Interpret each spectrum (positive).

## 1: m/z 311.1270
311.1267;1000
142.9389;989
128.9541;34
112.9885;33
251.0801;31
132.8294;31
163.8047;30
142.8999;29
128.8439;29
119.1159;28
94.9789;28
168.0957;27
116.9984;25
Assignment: Ion formula probably C14H28ClOS2+. This scan alone may not settle the call. Confidence 0.80. Elutes at 3.6 min.
Peaks: 311.1267 C14H28ClOS2+ precursor | 142.9389 C2H4ClOS2+ (C12H24 lost)

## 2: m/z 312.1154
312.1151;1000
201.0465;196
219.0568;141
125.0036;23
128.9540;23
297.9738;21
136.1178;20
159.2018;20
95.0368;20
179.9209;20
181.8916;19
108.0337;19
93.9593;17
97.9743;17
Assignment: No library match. Ranked ion formulas (unconfirmed): C18H19NO2P+ 0.61; C19H19ClNO+ 0.29. If right, neutral C18H18NO2P, [M+H]+. Elutes at 3.1 min.

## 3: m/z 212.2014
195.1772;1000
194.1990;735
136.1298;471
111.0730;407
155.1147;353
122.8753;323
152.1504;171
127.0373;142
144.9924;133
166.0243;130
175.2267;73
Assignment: Ion formula probably C13H26NO+. This scan alone may not settle the call. Some main peaks are unassigned, so the spectrum may be mixed. Elutes at 3.6 min.

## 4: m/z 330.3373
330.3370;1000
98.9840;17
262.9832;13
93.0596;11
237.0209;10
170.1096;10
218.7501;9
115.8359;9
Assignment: Ion formula probably C20H44NO2+. Elutes at 3.2 min.

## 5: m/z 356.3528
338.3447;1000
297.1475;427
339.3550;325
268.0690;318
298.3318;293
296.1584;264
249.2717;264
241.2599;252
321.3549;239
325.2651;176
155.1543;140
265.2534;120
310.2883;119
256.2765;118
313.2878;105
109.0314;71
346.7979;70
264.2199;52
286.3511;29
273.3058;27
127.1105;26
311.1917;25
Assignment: Ion formula C22H46NO2+; adduct and structure open. Some main peaks are unassigned, so the spectrum may be mixed. Elutes at 3.7 min.

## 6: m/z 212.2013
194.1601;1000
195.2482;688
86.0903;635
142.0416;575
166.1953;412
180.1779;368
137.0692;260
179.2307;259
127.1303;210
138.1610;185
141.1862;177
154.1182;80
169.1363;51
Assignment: Ion formula probably C13H26NO+. This scan alone may not settle the call. Some main peaks are unassigned, so the spectrum may be mixed. Elutes at 3.4 min.

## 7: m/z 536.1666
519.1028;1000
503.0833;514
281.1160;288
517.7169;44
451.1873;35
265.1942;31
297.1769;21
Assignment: Reads as siloxane background ion. This scan alone may not settle the call. Confidence 0.93. Elutes at 3.2 min.

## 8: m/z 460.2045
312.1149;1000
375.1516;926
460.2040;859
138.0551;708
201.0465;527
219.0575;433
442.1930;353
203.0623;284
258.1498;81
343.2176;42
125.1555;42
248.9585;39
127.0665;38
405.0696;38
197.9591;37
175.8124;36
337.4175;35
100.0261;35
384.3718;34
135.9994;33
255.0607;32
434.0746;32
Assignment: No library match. No formula scored well. By mass alone: 138.0551 C7H8NO2+. Elutes at 3.6 min.

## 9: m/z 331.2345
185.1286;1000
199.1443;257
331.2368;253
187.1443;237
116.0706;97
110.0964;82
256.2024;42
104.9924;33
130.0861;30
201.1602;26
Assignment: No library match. Ranked ion formulas (unconfirmed): C15H31N4O4+ 0.89. If right, neutral C15H30N4O4, [M+H]+. Assuming C15H31N4O4+: assigned ions: 256.2024 C13H26N3O2+, 199.1443 C10H19N2O2+, 187.1443 C9H19N2O2+, 185.1286 C9H17N2O2+, 116.0706 C5H10NO2+, 110.0964 C7H12N+. Elutes at 2.8 min.

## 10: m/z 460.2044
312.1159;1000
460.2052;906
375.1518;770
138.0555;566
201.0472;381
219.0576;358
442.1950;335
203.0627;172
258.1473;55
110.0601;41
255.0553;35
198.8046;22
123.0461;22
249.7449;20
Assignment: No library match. No formula scored well. Neutral losses: H2O to 442.1950. By mass alone: 138.0555 C7H8NO2+. Elutes at 3.8 min.

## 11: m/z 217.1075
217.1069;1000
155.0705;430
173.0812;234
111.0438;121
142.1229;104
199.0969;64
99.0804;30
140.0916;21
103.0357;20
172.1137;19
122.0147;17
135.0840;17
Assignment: Ion formula probably C10H17O5+. The call may need more than this one scan. Confidence 0.70. Elutes at 3.1 min.
Peaks: 217.1069 C10H17O5+ precursor | 199.0969 C10H15O4+ (H2O lost) | 173.0812 C8H13O4+ (C2H4O lost) | 155.0705 C8H11O3+ (C2H6O2 lost) | 111.0438 C6H7O2+ (C4H10O3 lost) | 99.0804 C6H11O+ (C4H6O4 lost)
Structure candidates, most likely first: 0.09 bis(2-hydroxyethyl) hexanedioate, O=C(CCCCC(=O)OCCO)OCCO as [M+H-H2O]+ | 0.09 Lactone G (AA-DEG), O=C1CCCCC(=O)OCCOCCO1 as [M+H]+ | 0.06 6-[2-(2-hydroxyethoxy)ethoxy]-6-oxohexanoic acid, O=C(O)CCCCC(=O)OCCOCCO as [M+H-H2O]+ | 0.76 not listed

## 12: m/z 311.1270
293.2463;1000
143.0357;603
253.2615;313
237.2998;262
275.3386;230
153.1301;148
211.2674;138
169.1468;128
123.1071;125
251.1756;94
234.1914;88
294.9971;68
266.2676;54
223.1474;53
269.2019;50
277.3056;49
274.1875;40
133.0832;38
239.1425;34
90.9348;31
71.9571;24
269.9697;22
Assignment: Ion formula probably C14H28ClOS2+. This scan alone may not settle the call. Some main peaks are unassigned, so the spectrum may be mixed. Elutes at 3.6 min.

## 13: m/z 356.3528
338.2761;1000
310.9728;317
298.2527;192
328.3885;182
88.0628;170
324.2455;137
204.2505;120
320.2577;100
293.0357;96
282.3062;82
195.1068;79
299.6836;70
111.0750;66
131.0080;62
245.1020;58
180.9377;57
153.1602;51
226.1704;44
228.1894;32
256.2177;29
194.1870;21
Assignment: Ion formula probably C22H46NO2+. Some main peaks are unassigned, so the spectrum may be mixed. Elutes at 3.1 min.

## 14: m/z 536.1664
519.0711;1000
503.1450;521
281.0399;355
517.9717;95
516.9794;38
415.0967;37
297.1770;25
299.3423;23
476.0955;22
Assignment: Reads as siloxane background ion. This scan alone may not settle the call. Confidence 0.93. Elutes at 3.4 min.

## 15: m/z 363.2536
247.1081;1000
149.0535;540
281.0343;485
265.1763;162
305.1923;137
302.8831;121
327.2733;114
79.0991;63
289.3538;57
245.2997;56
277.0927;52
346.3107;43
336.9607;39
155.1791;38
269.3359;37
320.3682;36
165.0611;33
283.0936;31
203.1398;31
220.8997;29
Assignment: Ion formula probably C22H35O4+. This scan alone may not settle the call. Some main peaks are unassigned, so the spectrum may be mixed. Elutes at 2.9 min.

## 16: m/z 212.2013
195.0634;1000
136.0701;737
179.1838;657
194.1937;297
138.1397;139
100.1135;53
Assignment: Ion formula probably C13H26NO+. This scan alone may not settle the call. Some main peaks are unassigned, so the spectrum may be mixed. Elutes at 3.7 min.

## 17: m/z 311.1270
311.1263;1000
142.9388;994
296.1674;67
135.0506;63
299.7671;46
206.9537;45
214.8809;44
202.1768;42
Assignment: Ion formula probably C14H28ClOS2+. This scan alone may not settle the call. Confidence 0.79. Elutes at 3.8 min.
Peaks: 311.1263 C14H28ClOS2+ precursor | 142.9388 C2H4ClOS2+ (C12H24 lost)

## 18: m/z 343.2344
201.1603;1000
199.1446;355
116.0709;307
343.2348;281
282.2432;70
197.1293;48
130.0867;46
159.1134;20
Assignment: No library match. Ranked ion formulas (unconfirmed): C16H31N4O4+ 0.76. If right, neutral C16H30N4O4, [M+H]+. Assuming C16H31N4O4+: peaks explained: 201.1603 C10H21N2O2+, 199.1446 C10H19N2O2+, 197.1293 C10H17N2O2+, 130.0867 C6H12NO2+, 116.0709 C5H10NO2+. Elutes at 2.8 min.

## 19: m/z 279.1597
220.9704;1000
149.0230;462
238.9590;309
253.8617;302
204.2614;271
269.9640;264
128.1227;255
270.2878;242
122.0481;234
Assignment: Ion formula C16H23O4+; adduct and structure open. This scan alone may not settle the call. Elutes at 3.1 min.

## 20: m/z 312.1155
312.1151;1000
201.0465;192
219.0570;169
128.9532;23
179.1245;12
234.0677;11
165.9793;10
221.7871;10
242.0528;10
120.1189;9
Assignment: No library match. Ranked ion formulas (unconfirmed): C18H19NO2P+ 0.52; C19H19ClNO+ 0.20. If right, neutral C18H18NO2P, [M+H]+. Assuming C18H19NO2P+: main product ions: 234.0677 C12H13NO2P+, 219.0570 C12H12O2P+. Elutes at 2.9 min.

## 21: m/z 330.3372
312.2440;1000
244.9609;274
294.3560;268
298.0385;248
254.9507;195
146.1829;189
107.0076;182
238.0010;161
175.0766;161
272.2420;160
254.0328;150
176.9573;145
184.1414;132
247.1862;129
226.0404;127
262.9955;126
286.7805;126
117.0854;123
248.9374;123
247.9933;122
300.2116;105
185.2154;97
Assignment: Ion formula probably C20H44NO2+. Some main peaks are unassigned, so the spectrum may be mixed. Elutes at 3.5 min.

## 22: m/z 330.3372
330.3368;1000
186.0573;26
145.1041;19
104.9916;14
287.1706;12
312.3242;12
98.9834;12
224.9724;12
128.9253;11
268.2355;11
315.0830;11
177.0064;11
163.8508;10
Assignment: Ion formula C20H44NO2+; adduct and structure open. This scan alone may not settle the call. Elutes at 3.5 min.

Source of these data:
Source: Homo sapiens
Instrument: LTQ Orbitrap Velos
Time: 48 h
Treatment: viral protein orf10 plasmid
Strain: HEK293T
Material: cells
Title: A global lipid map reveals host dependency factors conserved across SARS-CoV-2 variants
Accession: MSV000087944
